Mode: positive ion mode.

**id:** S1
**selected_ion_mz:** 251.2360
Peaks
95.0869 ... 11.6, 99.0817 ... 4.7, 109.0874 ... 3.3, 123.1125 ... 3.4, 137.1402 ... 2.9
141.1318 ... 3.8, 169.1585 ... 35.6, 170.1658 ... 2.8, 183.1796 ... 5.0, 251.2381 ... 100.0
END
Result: Tentative composition C17H31O+. (p = 0.60). Observed at 6.4 min.
Candidates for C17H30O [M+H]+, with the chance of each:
12-(2-Cyclopenten-1-yl)-2-dodecanone, CC(=O)CCCCCCCCCCC1C=CCC1, p=0.15
Faranal, CCC(C)=CCCC(C)=CCC(C)C(C)CC=O, p=0.05
other, p=0.80

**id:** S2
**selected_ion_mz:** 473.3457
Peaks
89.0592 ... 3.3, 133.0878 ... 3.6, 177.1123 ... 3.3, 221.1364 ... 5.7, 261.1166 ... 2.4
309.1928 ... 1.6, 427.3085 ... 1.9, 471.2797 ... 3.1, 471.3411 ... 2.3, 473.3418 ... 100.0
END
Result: Losses from the precursor: C2H6O to 427.3085. Likely formula C26H48O7 ([M+H]+, ion C26H49O7+). Observed at 6.4 min.

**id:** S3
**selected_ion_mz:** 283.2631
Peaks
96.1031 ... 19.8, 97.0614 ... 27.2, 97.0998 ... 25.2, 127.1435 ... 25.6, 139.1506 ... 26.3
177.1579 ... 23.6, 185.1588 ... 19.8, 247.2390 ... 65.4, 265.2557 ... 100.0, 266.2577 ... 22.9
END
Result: Losses from the precursor: H2O to 265.2557. Tentative composition C18H35O2+. Much of the strong signal is not assigned to this ion. Observed at 6.5 min.

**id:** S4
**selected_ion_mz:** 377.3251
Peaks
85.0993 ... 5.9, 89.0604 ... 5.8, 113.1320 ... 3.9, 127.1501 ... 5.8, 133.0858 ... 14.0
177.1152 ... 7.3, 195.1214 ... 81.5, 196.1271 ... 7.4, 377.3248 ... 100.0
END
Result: Likely formula C21H44O5 ([M+H]+, ion C21H45O5+). A better scan would help confirm this. (p = 0.87). Observed at 6.6 min.
Candidates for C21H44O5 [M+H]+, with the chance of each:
2-[2-[2-(2-tridecoxyethoxy)ethoxy]ethoxy]ethanol, CCCCCCCCCCCCCOCCOCCOCCOCCO, p=0.31
1-[2-[2-[2-(2-pentoxyethoxy)ethoxy]ethoxy]ethoxy]octane, CCCCCCCCOCCOCCOCCOCCOCCCCC, p=0.04
1-[2-[2-[2-(2-hexoxyethoxy)ethoxy]ethoxy]ethoxy]heptane, CCCCCCCOCCOCCOCCOCCOCCCCCC, p=0.03
2-[2-[2-(2-tridecan-6-yloxyethoxy)ethoxy]ethoxy]ethanol, CCCCCCCC(CCCCC)OCCOCCOCCOCCO, p=0.03
other, p=0.59

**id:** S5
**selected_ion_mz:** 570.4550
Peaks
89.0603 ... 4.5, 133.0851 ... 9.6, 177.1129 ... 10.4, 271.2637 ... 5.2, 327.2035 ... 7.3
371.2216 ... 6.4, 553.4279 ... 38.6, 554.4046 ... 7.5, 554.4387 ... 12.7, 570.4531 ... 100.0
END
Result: Losses from the precursor: NH3 to 553.4279. Likely formula C29H60O9 ([M+NH4]+, ion C29H64NO9+). Likely class: Organooxygen compounds. (p = 0.90). Observed at 6.6 min.
Candidates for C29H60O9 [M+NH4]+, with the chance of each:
CCCCCCCCCCCCCOCCOCCOCCOCCOCCOCCOCCOCCO, p=0.33
CC(C)CCCCCCCCCCOCCOCCOCCOCCOCCOCCOCCOCCO, p=0.07
other, p=0.60

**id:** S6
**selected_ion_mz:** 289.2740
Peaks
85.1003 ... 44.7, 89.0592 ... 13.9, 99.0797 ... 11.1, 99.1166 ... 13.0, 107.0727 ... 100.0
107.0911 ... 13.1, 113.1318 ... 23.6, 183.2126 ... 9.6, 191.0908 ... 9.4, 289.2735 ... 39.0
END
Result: The ion is C17H37O3+. A better scan would help confirm this. Observed at 6.7 min.

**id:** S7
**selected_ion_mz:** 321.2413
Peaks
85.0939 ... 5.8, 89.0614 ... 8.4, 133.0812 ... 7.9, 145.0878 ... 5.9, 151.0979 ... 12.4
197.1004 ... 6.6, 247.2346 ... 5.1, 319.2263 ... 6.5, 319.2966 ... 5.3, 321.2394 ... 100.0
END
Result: Tentative composition C20H33O3+. A better scan would help confirm this. Observed at 6.7 min.

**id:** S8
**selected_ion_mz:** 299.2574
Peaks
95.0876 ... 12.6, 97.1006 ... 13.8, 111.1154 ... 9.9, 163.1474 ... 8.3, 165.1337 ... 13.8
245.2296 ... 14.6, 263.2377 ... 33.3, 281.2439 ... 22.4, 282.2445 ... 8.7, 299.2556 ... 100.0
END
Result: Losses from the precursor: 2 H2O to 263.2377. Assigned ions: 263.2377 C18H31O+, 163.1474 C12H19+, 111.1154 C8H15+, 97.1006 C7H13+. Tentative composition C18H35O3+. Observed at 6.7 min.

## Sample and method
Sample origin: Homo sapiens
Mass spectrometer: maXis
Sample metadata: material: skin swab; method: reverse phase C18, positive ESI, maXis II; clinical group: deceased; extract: 80% methanol; treatment: decomposition of donor body outdoors
Data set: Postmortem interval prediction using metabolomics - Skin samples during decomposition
